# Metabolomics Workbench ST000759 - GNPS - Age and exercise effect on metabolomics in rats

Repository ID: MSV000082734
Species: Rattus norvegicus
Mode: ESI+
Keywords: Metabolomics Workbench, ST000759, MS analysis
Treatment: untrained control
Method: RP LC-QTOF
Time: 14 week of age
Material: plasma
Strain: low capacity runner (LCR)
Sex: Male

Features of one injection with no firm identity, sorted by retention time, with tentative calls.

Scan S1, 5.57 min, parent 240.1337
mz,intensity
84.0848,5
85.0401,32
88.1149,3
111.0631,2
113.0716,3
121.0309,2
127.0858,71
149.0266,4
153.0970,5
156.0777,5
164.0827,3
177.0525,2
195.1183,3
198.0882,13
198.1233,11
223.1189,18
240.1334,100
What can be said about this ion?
Mass differences fit C2H2O to 198.1233. Assigned ions: 198.1233 C9H16N3O2+, 198.0882 C8H12N3O3+, 127.0858 C6H11N2O+, 85.0401 C3H5N2O+. Ion formula probably C11H18N3O3+. (p = 0.59)

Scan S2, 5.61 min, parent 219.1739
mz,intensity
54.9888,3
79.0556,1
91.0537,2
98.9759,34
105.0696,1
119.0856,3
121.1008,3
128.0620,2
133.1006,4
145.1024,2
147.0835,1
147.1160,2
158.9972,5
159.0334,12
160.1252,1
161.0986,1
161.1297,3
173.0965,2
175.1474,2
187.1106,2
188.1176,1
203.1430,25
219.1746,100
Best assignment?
Low-mass fragments fit 133.1006 C10H13+, 121.1008 C9H13+, 119.0856 C9H11+, 91.0537 C7H7+. No formula scored well. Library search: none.

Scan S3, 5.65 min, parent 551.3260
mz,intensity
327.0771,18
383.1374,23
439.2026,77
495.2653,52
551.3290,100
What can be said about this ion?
Mass differences fit C4H8 to 495.2653. Fragments: 495.2653 C30H40O4P+, 439.2026 C26H32O4P+, 327.0771 C18H16O4P+. [M+H]+ of C34H47O4P; best candidate, uncertain: bis(2,4-ditert-butylphenyl) phenyl phosphate, CC(C)(C)c1ccc(OP(=O)(Oc2ccccc2)Oc2ccc(C(C)(C)C)cc2C(C)(C)C)c(C(C)(C)C)c1. (p = 0.55).
Chance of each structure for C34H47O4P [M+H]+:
- bis(2,4-ditert-butylphenyl) phenyl phosphate, CC(C)(C)c1ccc(OP(=O)(Oc2ccccc2)Oc2ccc(C(C)(C)C)cc2C(C)(C)C)c(C(C)(C)C)c1 (0.55)
- something else (0.45)

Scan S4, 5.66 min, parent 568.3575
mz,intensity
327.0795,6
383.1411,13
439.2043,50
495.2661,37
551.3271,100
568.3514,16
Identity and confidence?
Peaks explained: 551.3271 C34H48O4P+, 495.2661 C30H40O4P+, 439.2043 C26H32O4P+. C34H51NO4P+; most likely C34H47O4P as [M+NH4]+. No structure assigned. (p = 0.90).
Chance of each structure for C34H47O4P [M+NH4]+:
- bis(2,4-ditert-butylphenyl) phenyl phosphate, CC(C)(C)c1ccc(OP(=O)(Oc2ccccc2)Oc2ccc(C(C)(C)C)cc2C(C)(C)C)c(C(C)(C)C)c1 (0.22)
- CC(C)(C)c1ccc(OP(=O)(Oc2ccc(C(C)(C)C)cc2)Oc2ccc(C(C)(C)C)cc2C(C)(C)C)cc1 (in silico) (0.12)
- something else (0.66)

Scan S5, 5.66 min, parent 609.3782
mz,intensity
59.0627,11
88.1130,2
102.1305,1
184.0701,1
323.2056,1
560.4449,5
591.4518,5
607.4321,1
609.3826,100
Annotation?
Ion formula probably C36H54N2O4P+. Another ion of the same compound would help confirm this.

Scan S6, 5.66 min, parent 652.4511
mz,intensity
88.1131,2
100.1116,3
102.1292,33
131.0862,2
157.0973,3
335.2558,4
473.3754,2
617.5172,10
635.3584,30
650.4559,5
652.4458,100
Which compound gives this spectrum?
Low-mass fragments fit 131.0862 C10H11+, 100.1116 C6H14N+, 88.1131 C5H14N+. No formula scored well. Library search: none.

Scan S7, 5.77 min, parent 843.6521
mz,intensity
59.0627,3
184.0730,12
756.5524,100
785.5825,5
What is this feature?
Main product ions: 785.5825 C43H82N2O8P+, 756.5524 C42H79NO8P+, 184.0730 C5H15NO4P+. C47H92N2O8P+; most likely C47H88NO8P as [M+NH4]+. No structure assigned. (p = 0.82)

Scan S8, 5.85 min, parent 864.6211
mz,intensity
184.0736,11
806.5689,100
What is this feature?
Ion formula probably C46H88NO13+. The selected precursor is its M+2 isotope peak.

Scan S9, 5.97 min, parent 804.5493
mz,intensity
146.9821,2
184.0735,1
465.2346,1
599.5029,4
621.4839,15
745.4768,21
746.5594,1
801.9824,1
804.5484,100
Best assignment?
Mass differences fit C3H9N to 745.4768. Assigned ions: 745.4768 C41H71NaO8P+, 146.9821 C2H5NaO4P+. C44H80NNaO8P+; most likely C44H80NO8P as [M+Na]+. No structure assigned. Likely class: Glycerophospholipids. (p = 0.74)

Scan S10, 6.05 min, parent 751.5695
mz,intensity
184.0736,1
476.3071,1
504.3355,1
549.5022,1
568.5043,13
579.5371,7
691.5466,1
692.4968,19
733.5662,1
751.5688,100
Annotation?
Mass differences fit C3H9N to 692.4968. Probably SM 36:2;O2, C41H81N2O6P, as [M+Na]+. A better scan would help confirm this. (p = 0.82)

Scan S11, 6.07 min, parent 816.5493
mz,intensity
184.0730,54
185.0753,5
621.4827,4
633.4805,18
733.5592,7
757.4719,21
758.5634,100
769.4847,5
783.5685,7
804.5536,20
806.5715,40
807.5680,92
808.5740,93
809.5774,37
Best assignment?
Ion formula probably C45H80NNaO8P+. A better scan would help confirm this.

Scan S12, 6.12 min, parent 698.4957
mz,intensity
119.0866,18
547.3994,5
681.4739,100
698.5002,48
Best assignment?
Fragment formulas: 681.4739 C42H65O7+, 547.3994 C33H55O6+, 119.0866 C9H11+. Ion formula probably C42H68NO7+. (p = 0.58).
Chance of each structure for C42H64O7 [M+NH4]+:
- CCCCCCCCCCCCCCCCCC(=O)OCC(O)C1OC(c2ccc(C)c(C)c2)OC2COC(c3ccc(C)c(C)c3)OC21 (0.14)
- something else (0.86)

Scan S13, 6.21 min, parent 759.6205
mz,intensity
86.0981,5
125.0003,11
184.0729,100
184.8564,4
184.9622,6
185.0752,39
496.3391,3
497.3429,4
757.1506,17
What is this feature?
A weak lead: SM 37:3;O2, C42H81N2O6P, [M+NH4]+. The selected precursor is its M+1 isotope peak. (p = 0.69)

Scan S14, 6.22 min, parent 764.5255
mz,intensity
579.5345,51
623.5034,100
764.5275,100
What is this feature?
Ion formula probably C43H75NO8P+. A better scan would help confirm this. (p = 0.80)

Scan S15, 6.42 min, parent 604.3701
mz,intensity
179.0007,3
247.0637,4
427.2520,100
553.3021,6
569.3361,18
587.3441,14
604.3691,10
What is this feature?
Mass differences fit NH3 to 587.3441, H2O + NH3 to 569.3361. No formula scored well. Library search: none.

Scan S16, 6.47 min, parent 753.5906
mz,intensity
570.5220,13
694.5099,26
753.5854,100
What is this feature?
Ion formula probably C41H83N2NaO6P+. A better scan would help confirm this.

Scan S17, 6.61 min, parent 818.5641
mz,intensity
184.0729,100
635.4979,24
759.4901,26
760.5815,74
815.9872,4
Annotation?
Mass differences fit C3H9N to 759.4901. Ion formula probably C47H81NO8P+.

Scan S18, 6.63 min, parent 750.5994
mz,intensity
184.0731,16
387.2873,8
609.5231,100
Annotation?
Tentative formulas, best first: C41H85NO8P+ 0.76; C48H80NO5+ 0.10. Top candidate: [M+H]+ of C41H84NO8P. Under C41H85NO8P+: main product ions: 609.5231 C34H74O6P+, 387.2873 C25H39O3+, 184.0731 C5H15NO4P+. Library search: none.

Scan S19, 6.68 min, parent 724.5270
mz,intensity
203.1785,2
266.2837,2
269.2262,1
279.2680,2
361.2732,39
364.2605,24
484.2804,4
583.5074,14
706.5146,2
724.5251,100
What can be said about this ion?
Mass differences fit C2H8NO4P to 583.5074. A weak lead: PE O-36:5, C41H74NO7P, [M+H]+. (p = 0.59)
